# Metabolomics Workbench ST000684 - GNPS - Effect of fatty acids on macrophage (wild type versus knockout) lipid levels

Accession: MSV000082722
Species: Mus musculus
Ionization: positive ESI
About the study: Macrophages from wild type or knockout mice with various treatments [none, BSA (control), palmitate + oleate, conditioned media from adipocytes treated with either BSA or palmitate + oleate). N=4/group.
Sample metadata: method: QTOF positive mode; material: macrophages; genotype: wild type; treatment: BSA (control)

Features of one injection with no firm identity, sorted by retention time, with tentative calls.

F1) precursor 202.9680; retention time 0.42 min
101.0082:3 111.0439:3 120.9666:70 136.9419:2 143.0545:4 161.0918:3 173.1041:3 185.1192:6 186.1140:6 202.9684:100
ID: Probably not a sample metabolite as such: salt cluster ion, C4H6O4Na2K+.

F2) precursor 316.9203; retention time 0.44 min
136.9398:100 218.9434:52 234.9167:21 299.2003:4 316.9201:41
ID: Probably not a sample metabolite as such: salt cluster ion, C4H9O8PNaK2+.

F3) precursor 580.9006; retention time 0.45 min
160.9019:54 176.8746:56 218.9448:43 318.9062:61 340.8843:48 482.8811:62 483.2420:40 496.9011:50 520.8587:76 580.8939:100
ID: Likely inorganic or metal-containing ion.

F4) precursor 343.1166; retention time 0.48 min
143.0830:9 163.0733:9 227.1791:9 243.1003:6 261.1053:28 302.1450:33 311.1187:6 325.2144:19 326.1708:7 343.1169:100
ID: No confident match or formula.

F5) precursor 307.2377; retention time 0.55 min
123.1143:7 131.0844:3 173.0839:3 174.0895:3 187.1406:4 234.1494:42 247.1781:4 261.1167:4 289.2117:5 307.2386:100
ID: C18H31N2O2+; most likely C18H30N2O2 as [M+H]+. No structure assigned.
Peak assignments: 307.2386 precursor; 234.1494 C14H20NO2+ loss of C4H11N; 131.0844 C10H11+

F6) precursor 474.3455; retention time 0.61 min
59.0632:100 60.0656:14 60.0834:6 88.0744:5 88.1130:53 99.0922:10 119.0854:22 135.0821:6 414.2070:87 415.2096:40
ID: By mass alone: 119.0854 C9H11+, 99.0922 C5H11N2+.

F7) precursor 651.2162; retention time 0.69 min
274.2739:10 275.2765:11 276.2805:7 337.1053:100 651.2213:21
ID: Candidate ion formulas, none certain: C31H36N2NaO12+ 0.09.

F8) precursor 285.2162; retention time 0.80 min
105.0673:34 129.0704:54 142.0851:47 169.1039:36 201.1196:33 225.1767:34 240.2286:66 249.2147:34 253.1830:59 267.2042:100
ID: Neutral losses: H2O to 267.2042.

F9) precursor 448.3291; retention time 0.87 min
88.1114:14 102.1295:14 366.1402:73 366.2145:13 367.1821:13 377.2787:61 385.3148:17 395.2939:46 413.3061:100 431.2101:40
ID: By mass alone: 88.1114 C5H14N+.

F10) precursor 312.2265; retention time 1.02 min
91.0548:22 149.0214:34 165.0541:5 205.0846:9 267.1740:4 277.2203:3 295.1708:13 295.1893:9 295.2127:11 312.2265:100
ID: By mass alone: 91.0548 C7H7+. Commonly read as 91.0548 (benzyl or tropylium), though other structures fit.

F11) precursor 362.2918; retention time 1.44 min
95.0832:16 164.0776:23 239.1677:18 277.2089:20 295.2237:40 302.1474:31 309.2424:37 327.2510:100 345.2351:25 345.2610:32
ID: Unassigned.

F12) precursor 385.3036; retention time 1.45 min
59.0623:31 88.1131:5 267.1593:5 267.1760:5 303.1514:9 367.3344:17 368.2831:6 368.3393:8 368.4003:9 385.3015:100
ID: Unassigned.

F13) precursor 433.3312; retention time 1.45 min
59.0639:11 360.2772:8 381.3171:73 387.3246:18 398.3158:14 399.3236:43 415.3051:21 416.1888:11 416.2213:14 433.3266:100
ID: Neutral losses: CH2O2 to 387.3246.

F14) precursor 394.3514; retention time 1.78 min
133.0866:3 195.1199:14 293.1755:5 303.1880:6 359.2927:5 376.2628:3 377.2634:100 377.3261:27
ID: Best ion formula, uncertain: C21H48NO5+. A better scan would help confirm this. Some main peaks are unassigned, so the spectrum may be mixed.

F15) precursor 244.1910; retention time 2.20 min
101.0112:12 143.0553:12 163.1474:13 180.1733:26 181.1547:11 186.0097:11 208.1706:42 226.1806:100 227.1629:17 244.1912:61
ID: C13H26NO3+; most likely C13H25NO3 as [M+H]+. No structure assigned. A better scan would help confirm this.
Peak assignments: 244.1912 precursor; 227.1629 C13H23O3+ loss of NH3; 226.1806 C13H24NO2+ loss of H2O; 180.1733 C12H22N+ loss of CH2O2 + H2O; 163.1474 C12H19+ loss of CH7NO3

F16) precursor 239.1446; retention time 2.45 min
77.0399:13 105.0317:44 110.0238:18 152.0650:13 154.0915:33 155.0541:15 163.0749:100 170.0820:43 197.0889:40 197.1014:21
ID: No annotation.

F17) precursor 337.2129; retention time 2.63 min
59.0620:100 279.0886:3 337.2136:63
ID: Best ion formula, uncertain: C18H29N2O4+. This ion alone may not settle the call. Some main peaks are unassigned, so the spectrum may be mixed.

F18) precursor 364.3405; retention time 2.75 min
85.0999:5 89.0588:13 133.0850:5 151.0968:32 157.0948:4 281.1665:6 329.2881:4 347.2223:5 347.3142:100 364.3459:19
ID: [M+NH4]+ of C20H42O4; a weak lead is 2-[2-(2-tetradecoxyethoxy)ethoxy]ethanol, CCCCCCCCCCCCCCOCCOCCOCCO or something close to it.
Ranked candidates for C20H42O4 [M+NH4]+: 2-[2-(2-tetradecoxyethoxy)ethoxy]ethanol, CCCCCCCCCCCCCCOCCOCCOCCO 67%; something else 33%
Peak assignments: 347.3142 C20H43O4+ loss of NH3; 151.0968 C6H15O4+

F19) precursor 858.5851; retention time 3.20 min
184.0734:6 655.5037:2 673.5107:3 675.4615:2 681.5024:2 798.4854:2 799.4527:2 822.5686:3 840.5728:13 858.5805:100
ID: Neutral losses: H2O to 840.5728, C8H13NO5 to 655.5037.

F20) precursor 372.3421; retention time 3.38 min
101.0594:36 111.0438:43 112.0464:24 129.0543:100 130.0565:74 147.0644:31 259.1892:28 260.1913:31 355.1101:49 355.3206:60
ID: Unassigned.

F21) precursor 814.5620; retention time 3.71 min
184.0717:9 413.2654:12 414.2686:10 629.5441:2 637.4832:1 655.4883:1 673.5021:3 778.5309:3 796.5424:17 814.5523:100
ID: C44H81NO10P+; most likely C44H80NO10P as [M+H]+. No structure assigned. A better scan would help confirm this.
Peak assignments: 814.5523 precursor; 796.5424 C44H79NO9P+ loss of H2O; 637.4832 C41H65O5+; 184.0717 C9H12O4+•

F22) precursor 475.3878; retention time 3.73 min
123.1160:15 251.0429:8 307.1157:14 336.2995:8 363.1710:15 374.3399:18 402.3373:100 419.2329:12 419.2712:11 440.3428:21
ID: Candidate ion formulas, none certain: C29H51N2O3+ 0.12. By mass alone: 123.1160 C9H15+.

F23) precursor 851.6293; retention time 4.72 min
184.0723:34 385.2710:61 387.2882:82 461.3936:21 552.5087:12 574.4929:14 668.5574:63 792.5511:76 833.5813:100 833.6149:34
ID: Best ion formula, uncertain: C46H89N2NaO8P+. A better scan would help confirm this.
Peak assignments: 833.6149 C46H87N2NaO7P+ loss of H2O; 792.5511 C43H80NNaO8P+ loss of C3H9N; 574.4929 C33H69NO4P+; 552.5087 C36H67NNaO+

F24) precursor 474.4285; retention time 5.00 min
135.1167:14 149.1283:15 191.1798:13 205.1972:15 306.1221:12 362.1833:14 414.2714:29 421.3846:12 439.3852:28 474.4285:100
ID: By mass alone: 135.1167 C10H15+.

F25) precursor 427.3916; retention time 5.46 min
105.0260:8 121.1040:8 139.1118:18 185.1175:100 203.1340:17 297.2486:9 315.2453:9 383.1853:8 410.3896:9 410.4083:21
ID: Candidate ion formulas, none certain: C25H51N2O3+ 0.08. By mass alone: 139.1118 C9H15O+.

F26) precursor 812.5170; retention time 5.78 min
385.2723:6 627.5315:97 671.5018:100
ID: Best ion formula, uncertain: C47H75NO8P+.
Peak assignments: 671.5018 C45H67O4+; 627.5315 C41H71O4+

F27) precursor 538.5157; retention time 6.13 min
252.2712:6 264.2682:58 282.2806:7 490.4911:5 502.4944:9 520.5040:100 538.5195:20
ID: Ion formula C34H68NO3+; adduct and structure open. This ion alone may not settle the call.

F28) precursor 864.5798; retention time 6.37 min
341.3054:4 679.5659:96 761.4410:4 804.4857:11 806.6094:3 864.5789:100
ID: Best ion formula, uncertain: C48H83NO10P+.

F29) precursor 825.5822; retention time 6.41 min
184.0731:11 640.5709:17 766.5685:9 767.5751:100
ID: Best ion formula, uncertain: C46H83NO9P+. What was isolated is the M+1 isotope of that ion.

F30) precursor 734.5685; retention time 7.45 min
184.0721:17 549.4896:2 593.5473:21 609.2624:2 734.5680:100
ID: Ion formula C40H81NO8P+; adduct and structure open. Likely class: Glycerophospholipids. A better scan would help confirm this.
Peak assignments: 734.5680 precursor; 593.5473 C38H73O4+; 184.0721 C5H15NO4P+
